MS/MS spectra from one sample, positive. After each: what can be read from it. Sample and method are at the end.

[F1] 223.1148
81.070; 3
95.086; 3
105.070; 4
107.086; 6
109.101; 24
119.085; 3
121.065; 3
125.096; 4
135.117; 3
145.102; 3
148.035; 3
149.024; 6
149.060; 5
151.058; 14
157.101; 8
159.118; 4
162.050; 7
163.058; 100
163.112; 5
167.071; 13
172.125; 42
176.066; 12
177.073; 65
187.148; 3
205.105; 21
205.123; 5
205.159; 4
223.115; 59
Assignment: C13H19OS+; most likely C13H18OS as [M+H]+. No structure assigned. Class: Thiophenols. RT = 8.0 min.
Peak formulas, by exact mass: 107.086 = C8H11+; 109.101 = C8H13+; 151.058 = C9H11S+ (C4H8O lost); 157.101 = C12H13+ (CH6OS lost); 159.118 = C12H15+ (CH4OS lost); 163.058 = C10H11S+ (C3H8O lost); 163.112 = C11H15O+ (C2H4S lost); 172.125 = C13H16+•; 176.066 = C11H12S+•; 177.073 = C11H13S+ (C2H6O lost); 205.105 = C13H17S+ (H2O lost); 223.115 = C13H19OS+ (precursor)

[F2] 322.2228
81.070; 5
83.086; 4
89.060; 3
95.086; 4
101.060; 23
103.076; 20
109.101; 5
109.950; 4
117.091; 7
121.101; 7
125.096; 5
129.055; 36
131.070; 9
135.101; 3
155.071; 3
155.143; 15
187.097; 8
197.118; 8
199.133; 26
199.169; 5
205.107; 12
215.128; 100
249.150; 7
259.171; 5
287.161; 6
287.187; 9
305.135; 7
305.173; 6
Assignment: Tentative composition C15H32NO6+. This spectrum alone may not be enough to confirm it. Some main peaks are unassigned, so the spectrum may be mixed. RT = 7.8 min

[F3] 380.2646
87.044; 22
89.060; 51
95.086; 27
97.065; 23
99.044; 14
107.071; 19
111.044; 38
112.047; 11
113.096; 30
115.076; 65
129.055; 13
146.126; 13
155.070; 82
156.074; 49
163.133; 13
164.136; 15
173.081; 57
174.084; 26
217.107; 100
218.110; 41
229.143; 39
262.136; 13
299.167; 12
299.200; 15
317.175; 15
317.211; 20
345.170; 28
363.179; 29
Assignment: C18H38NO7+; most likely C18H34O7 as [M+NH4]+. No structure assigned. RT = 7.9 min.
Peak formulas, by exact mass: 87.044 = C4H7O2+; 89.060 = C4H9O2+; 95.086 = C7H11+; 97.065 = C6H9O+; 99.044 = C5H7O2+; 107.071 = C4H11O3+; 111.044 = C6H7O2+; 113.096 = C7H13O+; 115.076 = C6H11O2+; 129.055 = C6H9O3+; 155.070 = C8H11O3+; 163.133 = C8H19O3+; 173.081 = C8H13O4+

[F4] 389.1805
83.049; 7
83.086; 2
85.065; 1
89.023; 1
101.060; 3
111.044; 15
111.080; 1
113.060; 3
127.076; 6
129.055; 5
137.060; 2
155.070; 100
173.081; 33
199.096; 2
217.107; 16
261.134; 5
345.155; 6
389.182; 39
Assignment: Tentative composition C18H29O9+. RT = 7.7 min.
Peak formulas, by exact mass: 83.049 = C5H7O+; 111.044 = C6H7O2+; 127.076 = C7H11O2+; 129.055 = C6H9O3+; 155.070 = C8H11O3+; 173.081 = C8H13O4+; 217.107 = C10H17O5+; 261.134 = C12H21O6+; 345.155 = C16H25O8+ (C2H4O lost); 389.182 = C18H29O9+ (precursor)

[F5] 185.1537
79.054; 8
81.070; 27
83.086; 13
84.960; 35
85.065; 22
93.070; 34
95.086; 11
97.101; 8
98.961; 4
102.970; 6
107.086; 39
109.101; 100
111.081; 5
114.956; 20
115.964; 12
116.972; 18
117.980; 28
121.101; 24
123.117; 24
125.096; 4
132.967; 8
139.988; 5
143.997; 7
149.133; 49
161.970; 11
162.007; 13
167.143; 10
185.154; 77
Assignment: C11H21O2+; most likely C11H20O2 as [M+H]+. No structure assigned. RT = 7.7 min.
Peak formulas, by exact mass: 79.054 = C6H7+; 81.070 = C6H9+; 83.086 = C6H11+; 85.065 = C5H9O+; 93.070 = C7H9+ (C4H12O2 lost); 95.086 = C7H11+ (C4H10O2 lost); 97.101 = C7H13+ (C4H8O2 lost); 107.086 = C8H11+ (C3H10O2 lost); 109.101 = C8H13+ (C3H8O2 lost); 111.081 = C7H11O+ (C4H10O lost); 121.101 = C9H13+ (C2H8O2 lost); 123.117 = C9H15+ (C2H6O2 lost); 125.096 = C8H13O+ (C3H8O lost); 149.133 = C11H17+ (2 H2O lost); 167.143 = C11H19O+ (H2O lost); 185.154 = C11H21O2+ (precursor)

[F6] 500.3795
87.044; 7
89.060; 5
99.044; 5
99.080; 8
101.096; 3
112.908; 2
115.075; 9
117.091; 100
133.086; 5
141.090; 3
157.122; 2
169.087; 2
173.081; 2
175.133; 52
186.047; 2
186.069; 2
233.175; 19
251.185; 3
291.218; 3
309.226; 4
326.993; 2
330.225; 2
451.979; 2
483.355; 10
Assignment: Likely PPG (8), CC(O)COC(C)COC(C)COC(C)COC(C)COC(C)COC(C)COC(C)CO (C24H50O9, [M+NH4]+). RT = 7.8 min.
Candidates for C24H50O9 [M+NH4]+, with the chance of each: PPG (8), CC(O)COC(C)COC(C)COC(C)COC(C)COC(C)COC(C)COC(C)CO 0.76; OCCCOCCCOCCCOCCCOCCCOCCCOCCCOCCCO 0.05; CC(O)COC(C)COC(C)COC(C)COCC(C)OCC(C)OCC(C)OCC(C)O 0.04; none of these 0.15
Peak formulas, by exact mass: 87.044 = C4H7O2+; 89.060 = C4H9O2+ (piece *COC(C)CO); 99.044 = C5H7O2+; 99.080 = C6H11O+; 115.075 = C6H11O2+; 117.091 = C6H13O2+; 133.086 = C6H13O3+; 175.133 = C9H19O3+; 233.175 = C12H25O4+; 309.226 = C15H33O6+; 483.355 = C24H51O9+ (NH3 lost)

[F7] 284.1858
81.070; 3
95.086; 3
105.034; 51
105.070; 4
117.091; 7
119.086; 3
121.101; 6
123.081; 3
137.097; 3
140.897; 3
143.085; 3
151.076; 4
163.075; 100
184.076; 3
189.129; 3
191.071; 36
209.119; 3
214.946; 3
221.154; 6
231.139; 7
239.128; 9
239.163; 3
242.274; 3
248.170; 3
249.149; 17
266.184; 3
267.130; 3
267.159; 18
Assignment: C15H26NO4+; most likely C15H22O4 as [M+NH4]+. No structure assigned. Some main peaks are unassigned, so the spectrum may be mixed. RT = 7.8 min

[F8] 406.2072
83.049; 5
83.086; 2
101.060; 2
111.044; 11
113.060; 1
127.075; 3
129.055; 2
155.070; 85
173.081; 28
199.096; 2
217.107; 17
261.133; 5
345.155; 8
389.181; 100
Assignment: Tentatively 1,4,7,14,17-pentaoxacyclotricosane-8,13,18,23-tetrone, O=C1CCCCC(=O)OCCOC(=O)CCCCC(=O)OCCOCCO1 (C18H28O9, [M+NH4]+). RT = 7.7 min.
Candidates for C18H28O9 [M+NH4]+, with the chance of each: 1,4,7,14,17-pentaoxacyclotricosane-8,13,18,23-tetrone, O=C1CCCCC(=O)OCCOC(=O)CCCCC(=O)OCCOCCO1 0.64; none of these 0.36
Peak formulas, by exact mass: 83.049 = C5H7O+; 111.044 = C6H7O2+; 155.070 = C8H11O3+; 173.081 = C8H13O4+; 217.107 = C10H17O5+; 261.133 = C12H21O6+; 345.155 = C16H25O8+ (C2H7NO lost); 389.181 = C18H29O9+ (NH3 lost)

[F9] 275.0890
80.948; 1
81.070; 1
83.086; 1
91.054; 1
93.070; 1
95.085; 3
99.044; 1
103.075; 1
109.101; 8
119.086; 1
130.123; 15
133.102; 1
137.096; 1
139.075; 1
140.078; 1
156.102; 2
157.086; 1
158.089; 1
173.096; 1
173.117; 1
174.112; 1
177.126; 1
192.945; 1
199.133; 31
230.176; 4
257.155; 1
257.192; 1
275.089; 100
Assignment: Composition C13H16NaO5+; not identified further. Another ion of the same compound would help confirm this. RT = 8.0 min

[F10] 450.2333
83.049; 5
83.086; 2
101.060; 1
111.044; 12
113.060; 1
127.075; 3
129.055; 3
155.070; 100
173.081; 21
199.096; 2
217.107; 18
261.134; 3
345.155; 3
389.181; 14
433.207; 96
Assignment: Likely 1,4,7,14,17,20-hexaoxacyclohexacosane-8,13,21,26-tetrone, O=C1CCCCC(=O)OCCOCCOC(=O)CCCCC(=O)OCCOCCO1 (C20H32O10, [M+NH4]+). Class: Carboxylic acids and derivatives. RT = 7.6 min.
Candidates for C20H32O10 [M+NH4]+, with the chance of each: 1,4,7,14,17,20-hexaoxacyclohexacosane-8,13,21,26-tetrone, O=C1CCCCC(=O)OCCOCCOC(=O)CCCCC(=O)OCCOCCO1 0.73; none of these 0.27
Peak formulas, by exact mass: 83.049 = C5H7O+; 111.044 = C6H7O2+; 155.070 = C8H11O3+; 173.081 = C8H13O4+; 217.107 = C10H17O5+; 389.181 = C18H29O9+ (C2H7NO lost); 433.207 = C20H33O10+ (NH3 lost)

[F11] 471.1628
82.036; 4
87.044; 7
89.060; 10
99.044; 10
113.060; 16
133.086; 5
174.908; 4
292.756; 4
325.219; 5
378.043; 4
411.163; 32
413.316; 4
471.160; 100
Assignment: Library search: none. Candidate ion formulas, none certain: C23H28NaO9+ 0.64. If right, neutral C23H28O9, [M+Na]+. Under C23H28NaO9+: fragments: 133.086 C6H13O3+, 113.060 C6H9O2+, 99.044 C5H7O2+, 89.060 C4H9O2+, 87.044 C4H7O2+. RT = 7.6 min

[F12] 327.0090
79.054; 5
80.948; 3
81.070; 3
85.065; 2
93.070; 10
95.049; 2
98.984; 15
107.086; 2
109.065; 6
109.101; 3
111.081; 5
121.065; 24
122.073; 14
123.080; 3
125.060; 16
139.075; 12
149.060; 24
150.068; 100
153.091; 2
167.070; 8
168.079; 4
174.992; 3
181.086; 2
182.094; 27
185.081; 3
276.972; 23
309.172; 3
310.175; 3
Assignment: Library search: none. Candidate ion formulas, none certain: C14H12ClO5S+ 0.10. Low-mass fragments fit 125.060 C7H9O2+, 121.065 C8H9O+, 111.081 C7H11O+, 109.065 C7H9O+, 93.070 C7H9+. RT = 7.8 min

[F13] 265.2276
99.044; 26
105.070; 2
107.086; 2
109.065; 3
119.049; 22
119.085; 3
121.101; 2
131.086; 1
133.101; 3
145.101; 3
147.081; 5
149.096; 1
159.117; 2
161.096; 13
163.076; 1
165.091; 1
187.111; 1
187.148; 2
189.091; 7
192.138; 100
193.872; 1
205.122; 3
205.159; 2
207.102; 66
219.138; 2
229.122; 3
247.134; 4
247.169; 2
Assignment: Tentative composition C16H29N2O+. This spectrum alone may not be enough to confirm it. RT = 8.0 min.
Peak formulas, by exact mass: 119.049 = C8H7O+; 192.138 = C12H18NO+ (C4H11N lost)

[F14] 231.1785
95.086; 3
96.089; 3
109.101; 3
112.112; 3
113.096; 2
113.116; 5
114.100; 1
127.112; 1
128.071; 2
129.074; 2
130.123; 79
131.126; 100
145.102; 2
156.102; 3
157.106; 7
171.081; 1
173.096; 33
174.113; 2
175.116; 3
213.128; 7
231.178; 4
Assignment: Composition C12H24NO3+; not identified further. What was isolated is the M+1 isotope of that ion. RT = 8.0 min

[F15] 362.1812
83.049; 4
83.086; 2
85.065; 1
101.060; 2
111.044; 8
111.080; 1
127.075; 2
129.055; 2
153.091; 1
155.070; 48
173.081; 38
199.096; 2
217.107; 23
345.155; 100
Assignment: Tentatively 1,4,11,14-tetraoxacycloicosane-5,10,15,20-tetrone, O=C1CCCCC(=O)OCCOC(=O)CCCCC(=O)OCCO1 (C16H24O8, [M+NH4]+). RT = 7.8 min.
Candidates for C16H24O8 [M+NH4]+, with the chance of each: 1,4,11,14-tetraoxacycloicosane-5,10,15,20-tetrone, O=C1CCCCC(=O)OCCOC(=O)CCCCC(=O)OCCO1 0.54; 1,6,11,16-tetraoxacycloicosane-2,5,12,15-tetrone, O=C1CCC(=O)OCCCCOC(=O)CCC(=O)OCCCCO1 0.03; none of these 0.43
Peak formulas, by exact mass: 83.049 = C5H7O+; 111.044 = C6H7O2+; 155.070 = C8H11O3+; 173.081 = C8H13O4+; 217.107 = C10H17O5+; 345.155 = C16H25O8+ (NH3 lost)

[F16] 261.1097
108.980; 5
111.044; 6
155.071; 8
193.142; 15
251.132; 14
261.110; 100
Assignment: Composition C13H18NaO4+; not identified further. Another ion of the same compound would help confirm this. RT = 7.9 min

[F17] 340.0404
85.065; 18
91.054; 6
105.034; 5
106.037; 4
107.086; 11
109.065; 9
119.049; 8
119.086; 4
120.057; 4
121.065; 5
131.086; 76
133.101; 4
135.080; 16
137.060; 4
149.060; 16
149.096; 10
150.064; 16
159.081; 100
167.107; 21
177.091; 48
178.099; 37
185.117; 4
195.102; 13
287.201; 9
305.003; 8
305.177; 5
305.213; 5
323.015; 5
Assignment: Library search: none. Candidate ion formulas, none certain: C15H15ClNO4S+ 0.30. Low-mass fragments fit 131.086 C10H11+, 121.065 C8H9O+, 109.065 C7H9O+, 107.086 C8H11+, 91.054 C7H7+, 85.065 C5H9O+. RT = 7.9 min

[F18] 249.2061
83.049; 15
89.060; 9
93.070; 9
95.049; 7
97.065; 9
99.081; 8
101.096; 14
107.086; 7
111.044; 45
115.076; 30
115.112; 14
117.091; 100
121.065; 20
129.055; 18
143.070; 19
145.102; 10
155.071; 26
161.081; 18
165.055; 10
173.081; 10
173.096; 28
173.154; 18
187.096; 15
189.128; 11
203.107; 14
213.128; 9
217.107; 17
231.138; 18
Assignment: C13H29O4+; most likely C13H28O4 as [M+H]+. No structure assigned. RT = 8.1 min

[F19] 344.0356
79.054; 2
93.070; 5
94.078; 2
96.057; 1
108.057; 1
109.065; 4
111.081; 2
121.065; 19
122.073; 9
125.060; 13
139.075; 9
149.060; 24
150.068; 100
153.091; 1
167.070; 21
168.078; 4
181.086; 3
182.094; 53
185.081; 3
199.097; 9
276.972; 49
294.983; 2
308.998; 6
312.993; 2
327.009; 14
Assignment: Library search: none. Candidate ion formulas, none certain: C14H15ClNO5S+ 0.37. Mass differences fit NH3 to 327.009. Low-mass fragments fit 125.060 C7H9O2+, 121.065 C8H9O+, 93.070 C7H9+. RT = 7.8 min

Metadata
Source given for the study: environmental samples
MS platform: Q Exactive
Study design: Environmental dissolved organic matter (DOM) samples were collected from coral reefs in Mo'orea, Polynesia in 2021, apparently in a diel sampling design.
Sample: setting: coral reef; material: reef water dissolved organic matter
Dataset: Moorea2021 Diel PearlJam Recharge
